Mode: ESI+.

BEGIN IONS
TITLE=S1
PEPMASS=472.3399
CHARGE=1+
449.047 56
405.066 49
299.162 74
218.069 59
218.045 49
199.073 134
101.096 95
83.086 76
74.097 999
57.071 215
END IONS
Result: Ion formula probably C27H47NNaO4+. Another ion of the same compound would help confirm this. RT 10.1 min.
Annotated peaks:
m/z 299.162 C17H24NaO3+
m/z 199.073 C11H12NaO2+
m/z 101.096 C6H13O+
m/z 83.086 C6H11+
m/z 74.097 C4H12N+
m/z 57.071 C4H9+

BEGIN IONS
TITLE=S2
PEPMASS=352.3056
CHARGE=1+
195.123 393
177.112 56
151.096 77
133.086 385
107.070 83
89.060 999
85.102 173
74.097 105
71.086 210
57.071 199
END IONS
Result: Tentatively 2-[2-[2-(2-decoxyethoxy)ethoxy]ethoxy]ethanol, CCCCCCCCCCOCCOCCOCCOCCO or a related isomer (C18H38O5, [M+NH4]+). Class: Organooxygen compounds. RT 9.9 min.
Structure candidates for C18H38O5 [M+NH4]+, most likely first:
2-[2-[2-(2-decoxyethoxy)ethoxy]ethoxy]ethanol, CCCCCCCCCCOCCOCCOCCOCCO: 0.57
2-[2-[2-[2-(8-methylnonoxy)ethoxy]ethoxy]ethoxy]ethanol, CC(C)CCCCCCCOCCOCCOCCOCCO: 0.08
none of these: 0.35
Annotated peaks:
m/z 195.123 C8H19O5+
m/z 151.096 C6H15O4+
m/z 107.070 C4H11O3+
m/z 85.102 C6H13+
m/z 71.086 C5H11+
m/z 57.071 C4H9+

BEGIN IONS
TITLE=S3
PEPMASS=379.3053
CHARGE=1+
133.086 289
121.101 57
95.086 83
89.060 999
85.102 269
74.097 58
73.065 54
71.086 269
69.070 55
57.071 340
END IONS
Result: Tentatively 2-[2-[2-[2-(2-decoxyethoxy)ethoxy]ethoxy]ethoxy]ethanol, CCCCCCCCCCOCCOCCOCCOCCOCCO or a related isomer (C20H42O6, [M+H]+). Class: Organooxygen compounds. RT 9.9 min.
Structure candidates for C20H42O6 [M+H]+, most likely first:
2-[2-[2-[2-(2-decoxyethoxy)ethoxy]ethoxy]ethoxy]ethanol, CCCCCCCCCCOCCOCCOCCOCCOCCO: 0.58
CCCCCCC(C)CCOCCOCCOCCOCCOCCO: 0.03
none of these: 0.39
Annotated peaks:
m/z 133.086 C6H13O3+
m/z 121.101 C9H13+
m/z 95.086 C7H11+
m/z 89.060 C4H9O2+
m/z 85.102 C6H13+
m/z 73.065 C4H9O+
m/z 71.086 C5H11+
m/z 69.070 C5H9+
m/z 57.071 C4H9+

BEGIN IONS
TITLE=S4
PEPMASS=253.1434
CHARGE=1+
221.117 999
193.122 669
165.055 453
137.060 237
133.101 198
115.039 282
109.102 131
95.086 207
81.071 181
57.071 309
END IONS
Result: Ion C14H21O4+, likely [M+H]+ of C14H20O4; structure open. This scan alone may not settle the call. RT 10.0 min.
Annotated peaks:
m/z 221.117 C13H17O3+ (CH4O lost)
m/z 193.122 C12H17O2+ (C2H4O2 lost)
m/z 165.055 C9H9O3+ (C5H12O lost)
m/z 137.060 C8H9O2+
m/z 133.101 C10H13+
m/z 115.039 C5H7O3+
m/z 109.102 C8H13+
m/z 95.086 C7H11+
m/z 81.071 C6H9+
m/z 57.071 C4H9+

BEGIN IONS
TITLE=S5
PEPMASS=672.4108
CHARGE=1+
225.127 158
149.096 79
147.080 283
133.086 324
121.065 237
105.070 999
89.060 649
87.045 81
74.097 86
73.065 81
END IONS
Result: Fragments with one fitting formula: 149.096 C10H13O+, 147.080 C10H11O+, 133.086 C6H13O3+, 121.065 C8H9O+, 105.070 C8H9+, 89.060 C4H9O2+, 87.045 C4H7O2+, 74.097 C4H12N+, 73.065 C4H9O+. Often a marker: 133.086 (polyethylene glycol unit), 89.060 (polyethylene glycol unit); isomers are possible. Formula: undetermined. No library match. RT 10.1 min.

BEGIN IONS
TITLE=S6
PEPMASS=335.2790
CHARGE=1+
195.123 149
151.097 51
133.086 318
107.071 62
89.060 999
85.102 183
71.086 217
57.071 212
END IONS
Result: Tentatively 2-[2-[2-(2-decoxyethoxy)ethoxy]ethoxy]ethanol, CCCCCCCCCCOCCOCCOCCOCCO or a related isomer (C18H38O5, [M+H]+). Class: Organooxygen compounds. RT 9.9 min.
Structure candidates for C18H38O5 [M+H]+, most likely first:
2-[2-[2-(2-decoxyethoxy)ethoxy]ethoxy]ethanol, CCCCCCCCCCOCCOCCOCCOCCO: 0.70
none of these: 0.30
Annotated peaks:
m/z 195.123 C8H19O5+
m/z 151.097 C6H15O4+
m/z 107.071 C4H11O3+
m/z 85.102 C6H13+
m/z 71.086 C5H11+
m/z 57.071 C4H9+

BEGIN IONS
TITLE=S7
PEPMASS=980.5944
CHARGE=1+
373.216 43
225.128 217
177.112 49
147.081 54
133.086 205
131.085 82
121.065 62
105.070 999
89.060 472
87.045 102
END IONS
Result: Fragments with one fitting formula: 133.086 C6H13O3+, 131.085 C10H11+, 121.065 C8H9O+, 105.070 C8H9+, 89.060 C4H9O2+, 87.045 C4H7O2+. Often a marker: 133.086 (polyethylene glycol unit), 89.060 (polyethylene glycol unit); isomers are possible. Formula: undetermined. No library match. RT 10.0 min.

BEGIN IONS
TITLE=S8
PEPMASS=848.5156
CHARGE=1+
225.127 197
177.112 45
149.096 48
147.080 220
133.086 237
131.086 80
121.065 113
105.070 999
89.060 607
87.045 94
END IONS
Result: Ion C46H74NO13+, likely [M+NH4]+ of C46H70O13; structure open. RT 10.0 min.
Structure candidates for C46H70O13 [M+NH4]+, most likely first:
CC(OCCOCCOCCOCCOCCOCCOCCOCCOCCOCCOCCOCCOc1ccc(C(C)c2ccccc2)cc1)c1ccccc1 (in silico): 0.11
none of these: 0.89
Annotated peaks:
m/z 225.127 C16H17O+
m/z 149.096 C10H13O+
m/z 147.080 C10H11O+
m/z 131.086 C10H11+
m/z 121.065 C8H9O+
m/z 105.070 C8H9+
m/z 87.045 C4H7O2+

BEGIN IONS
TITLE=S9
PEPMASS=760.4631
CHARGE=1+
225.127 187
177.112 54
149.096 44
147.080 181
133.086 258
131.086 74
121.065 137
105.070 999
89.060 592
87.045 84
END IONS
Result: Fragments with one fitting formula: 147.080 C10H11O+, 133.086 C6H13O3+, 131.086 C10H11+, 121.065 C8H9O+, 105.070 C8H9+, 89.060 C4H9O2+, 87.045 C4H7O2+. Often a marker: 133.086 (polyethylene glycol unit), 89.060 (polyethylene glycol unit); isomers are possible. Formula: undetermined. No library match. RT 10.1 min.

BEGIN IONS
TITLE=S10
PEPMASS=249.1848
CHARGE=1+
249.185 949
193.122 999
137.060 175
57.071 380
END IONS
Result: Likely 3',5'-Bis(tert-butyl)-4'-hydroxyacetophenone, CC(=O)c1cc(C(C)(C)C)c(O)c(C(C)(C)C)c1 (C16H24O2, [M+H]+). RT 10.0 min.
Structure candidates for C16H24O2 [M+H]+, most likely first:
3',5'-Bis(tert-butyl)-4'-hydroxyacetophenone, CC(=O)c1cc(C(C)(C)C)c(O)c(C(C)(C)C)c1: 0.76
1-(3,5-ditert-butyl-2-hydroxyphenyl)ethanone, CC(=O)c1cc(C(C)(C)C)cc(C(C)(C)C)c1O: 0.03
7-tert-butyl-2,2,8-trimethyl-3,4-dihydrochromen-6-ol, Cc1c2c(cc(O)c1C(C)(C)C)CCC(C)(C)O2: 0.03
none of these: 0.18
Annotated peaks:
m/z 249.185 C16H25O2+ precursor
m/z 193.122 C12H17O2+ (*c1cc(C(C)=O)cc(C(C)(C)C)c1O)
m/z 137.060 C8H9O2+
m/z 57.071 C4H9+ (*C(C)(C)C)

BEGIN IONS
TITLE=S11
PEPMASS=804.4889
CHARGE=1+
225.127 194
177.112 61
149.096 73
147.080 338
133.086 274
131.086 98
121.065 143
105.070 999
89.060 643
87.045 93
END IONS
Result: Ion C44H70NO12+, likely [M+NH4]+ of C44H66O12; structure open. RT 10.0 min.
Annotated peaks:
m/z 225.127 C16H17O+
m/z 149.096 C10H13O+
m/z 147.080 C10H11O+
m/z 131.086 C10H11+
m/z 121.065 C8H9O+
m/z 105.070 C8H9+
m/z 87.045 C4H7O2+

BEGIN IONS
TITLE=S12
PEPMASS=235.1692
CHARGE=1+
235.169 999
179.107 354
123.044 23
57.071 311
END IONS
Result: Likely 3,5-Ditert-butyl-4-hydroxybenzaldehyde, CC(C)(C)c1cc(C=O)cc(C(C)(C)C)c1O (C15H22O2, [M+H]+). RT 10.0 min.
Structure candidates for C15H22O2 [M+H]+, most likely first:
3,5-Ditert-butyl-4-hydroxybenzaldehyde, CC(C)(C)c1cc(C=O)cc(C(C)(C)C)c1O: 0.88
3,5-Di-tert-butylsalicylaldehyde, CC(C)(C)c1cc(C=O)c(O)c(C(C)(C)C)c1: 0.06
none of these: 0.06
Annotated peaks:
m/z 235.169 C15H23O2+ precursor
m/z 179.107 C11H15O2+ (*c1cc(C=O)cc(C(C)(C)C)c1O)
m/z 123.044 C7H7O2+
m/z 57.071 C4H9+ (*C(C)(C)C)

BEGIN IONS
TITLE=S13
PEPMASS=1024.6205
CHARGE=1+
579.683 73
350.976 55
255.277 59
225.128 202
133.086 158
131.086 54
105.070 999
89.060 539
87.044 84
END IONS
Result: Fragments with one fitting formula: 105.070 C8H9+, 89.060 C4H9O2+, 87.044 C4H7O2+. Often a marker: 89.060 (polyethylene glycol unit); isomers are possible. Formula: undetermined. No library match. RT 10.0 min.

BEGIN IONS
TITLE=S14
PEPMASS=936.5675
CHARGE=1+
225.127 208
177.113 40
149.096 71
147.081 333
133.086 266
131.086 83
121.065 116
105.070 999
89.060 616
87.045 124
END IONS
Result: Ion formula probably C50H82NO15+. RT 10.0 min.
Annotated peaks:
m/z 225.127 C16H17O+
m/z 177.113 C8H17O4+
m/z 149.096 C10H13O+
m/z 147.081 C10H11O+
m/z 133.086 C6H13O3+
m/z 131.086 C10H11+
m/z 121.065 C8H9O+
m/z 105.070 C8H9+
m/z 89.060 C4H9O2+
m/z 87.045 C4H7O2+

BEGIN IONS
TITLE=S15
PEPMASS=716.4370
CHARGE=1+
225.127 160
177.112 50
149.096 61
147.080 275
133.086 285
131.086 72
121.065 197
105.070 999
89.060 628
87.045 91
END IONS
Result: Ion formula probably C40H62NO10+. RT 10.1 min.
Annotated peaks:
m/z 225.127 C16H17O+
m/z 149.096 C10H13O+
m/z 147.080 C10H11O+
m/z 131.086 C10H11+
m/z 121.065 C8H9O+
m/z 105.070 C8H9+
m/z 87.045 C4H7O2+

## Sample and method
Source given for the study: environmental samples
MS platform: Q Exactive HF
Preparation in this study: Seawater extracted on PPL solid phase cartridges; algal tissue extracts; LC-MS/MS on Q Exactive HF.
Sample: water position: Benthos; setting: kelp forest site 1; material: seawater dissolved organic matter; extract: PPL solid phase extraction
Dataset: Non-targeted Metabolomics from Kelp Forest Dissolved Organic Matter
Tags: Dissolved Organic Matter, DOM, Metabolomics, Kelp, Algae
